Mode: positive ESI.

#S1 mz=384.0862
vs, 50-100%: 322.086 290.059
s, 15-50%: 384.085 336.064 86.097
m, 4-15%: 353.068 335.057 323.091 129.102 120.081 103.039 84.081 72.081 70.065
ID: Fragments with one fitting formula: 120.081 C8H10N+, 103.039 C4H7O3+, 86.097 C5H12N+, 84.081 C5H10N+, 72.081 C4H10N+, 70.065 C4H8N+. Commonly read as 86.097 (leucine or isoleucine immonium), though other structures fit. Tentative formulas, best first: C23H14NO5+ (89% of fragment height); C15H18N3O7S+ (96% of fragment height). Observed at 2.8 min.

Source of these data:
Source: Homo sapiens
MS platform: Q Exactive
Preparation in this study: Fecal samples (200 mg in 1 ml) extracted and analysed by C18 reversed-phase UHPLC on a Thermo Q Exactive in positive mode.
Treatment: stored in buffer
Material: stool
Method: C18 RP UHPLC positive, Q Exactive
Study: Neurogerm Core buffer-stored samples.
